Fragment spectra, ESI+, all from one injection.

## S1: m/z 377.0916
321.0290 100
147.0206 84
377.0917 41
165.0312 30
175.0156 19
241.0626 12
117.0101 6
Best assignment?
Likely calcium adduct ion: CaC17H21O7+. (p = 0.78). tR 20.9 min.

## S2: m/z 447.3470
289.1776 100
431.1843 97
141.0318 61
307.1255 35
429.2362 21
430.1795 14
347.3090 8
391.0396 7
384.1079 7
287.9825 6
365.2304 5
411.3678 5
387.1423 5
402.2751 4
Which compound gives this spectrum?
Best ion formula, uncertain: C28H47O4+. Some main peaks are unassigned, so the spectrum may be mixed. tR 21.1 min.

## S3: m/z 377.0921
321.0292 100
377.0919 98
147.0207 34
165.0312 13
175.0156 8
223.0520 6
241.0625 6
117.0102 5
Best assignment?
Reads as metal adduct ion. (p = 0.66). tR 19.8 min.

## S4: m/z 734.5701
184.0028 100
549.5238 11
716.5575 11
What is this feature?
Best ion formula, uncertain: C40H81NO8P+. tR 20.6 min.

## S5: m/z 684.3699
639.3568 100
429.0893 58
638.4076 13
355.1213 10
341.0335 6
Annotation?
Reads as siloxane background ion. A better scan would help confirm this. (p = 0.93). tR 22.1 min.

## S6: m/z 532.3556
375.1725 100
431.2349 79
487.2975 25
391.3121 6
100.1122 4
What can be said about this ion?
Neutral losses: C2H7N to 487.2975. Formula candidates: C31H51NO4P+ 0.21. tR 18.9 min.

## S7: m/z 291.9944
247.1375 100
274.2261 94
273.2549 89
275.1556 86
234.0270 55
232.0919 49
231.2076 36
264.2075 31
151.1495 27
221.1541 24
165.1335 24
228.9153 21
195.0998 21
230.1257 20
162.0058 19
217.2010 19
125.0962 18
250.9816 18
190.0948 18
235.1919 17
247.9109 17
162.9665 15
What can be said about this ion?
Not annotated. tR 24.4 min.

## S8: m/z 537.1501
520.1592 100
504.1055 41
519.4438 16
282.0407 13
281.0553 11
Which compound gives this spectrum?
Reads as siloxane background ion. A better scan would help confirm this. (p = 0.87). tR 24.2 min.

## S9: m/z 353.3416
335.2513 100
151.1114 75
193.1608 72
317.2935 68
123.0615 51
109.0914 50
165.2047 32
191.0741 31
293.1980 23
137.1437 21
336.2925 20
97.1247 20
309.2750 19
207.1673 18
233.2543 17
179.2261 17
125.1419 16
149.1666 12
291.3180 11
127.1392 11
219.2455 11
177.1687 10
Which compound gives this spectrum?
The ion is C23H45O2+. A better scan would help confirm this. Some main peaks are unassigned, so the spectrum may be mixed. tR 22.8 min.

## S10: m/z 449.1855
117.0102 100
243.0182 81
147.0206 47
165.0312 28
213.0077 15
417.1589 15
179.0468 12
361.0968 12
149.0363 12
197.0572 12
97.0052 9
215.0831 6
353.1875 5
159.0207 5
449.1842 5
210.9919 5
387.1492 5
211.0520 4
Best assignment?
Neutral losses: CH4O to 417.1589. Best ion formula, uncertain: C20H35O7P2+. (p = 0.58). tR 24.9 min.

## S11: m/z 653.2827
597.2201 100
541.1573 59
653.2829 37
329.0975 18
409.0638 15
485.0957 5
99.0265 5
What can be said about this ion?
Neutral losses: C4H8 to 597.2201. Formula candidates: C36H42N2NaO8+ 0.21. tR 26.5 min.

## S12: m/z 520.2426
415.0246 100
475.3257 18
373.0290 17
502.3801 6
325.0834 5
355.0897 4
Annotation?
Reads as siloxane background ion. A better scan would help confirm this. (p = 0.93). tR 27.1 min.

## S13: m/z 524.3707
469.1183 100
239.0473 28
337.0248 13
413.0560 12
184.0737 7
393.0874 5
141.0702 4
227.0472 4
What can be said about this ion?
The ion is C26H55NO7P+. Some main peaks are unassigned, so the spectrum may be mixed. tR 21.8 min.

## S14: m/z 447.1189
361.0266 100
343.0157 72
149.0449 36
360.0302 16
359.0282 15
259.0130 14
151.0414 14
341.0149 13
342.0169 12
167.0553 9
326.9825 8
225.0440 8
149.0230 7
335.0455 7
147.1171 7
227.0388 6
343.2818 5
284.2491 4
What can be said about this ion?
Fragments with one fitting formula: 149.0449 C5H9O5+, 147.1171 C11H15+. tR 25.9 min.

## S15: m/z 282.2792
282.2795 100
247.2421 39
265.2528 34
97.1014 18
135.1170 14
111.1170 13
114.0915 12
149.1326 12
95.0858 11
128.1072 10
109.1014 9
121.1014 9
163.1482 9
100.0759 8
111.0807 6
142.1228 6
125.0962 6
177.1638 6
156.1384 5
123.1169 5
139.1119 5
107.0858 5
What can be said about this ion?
Neutral losses: NH3 to 265.2528, H2O + NH3 to 247.2421. A weak lead: FA 18:1 amide, C18H35NO, [M+H]+. (p = 0.62). tR 23.7 min.

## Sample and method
Organism: Mus musculus
Instrument: LTQ Orbitrap Velos Pro
Preparation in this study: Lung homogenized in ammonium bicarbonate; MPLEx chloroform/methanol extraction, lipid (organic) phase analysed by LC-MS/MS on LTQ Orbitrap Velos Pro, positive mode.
Time: 7 days
Treatment: mock inoculation (PBS)
Method: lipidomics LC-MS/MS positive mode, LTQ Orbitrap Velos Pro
Material: lung
Title: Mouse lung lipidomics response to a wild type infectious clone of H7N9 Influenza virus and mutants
Tags: omics, lipidomics, H7N9
Repository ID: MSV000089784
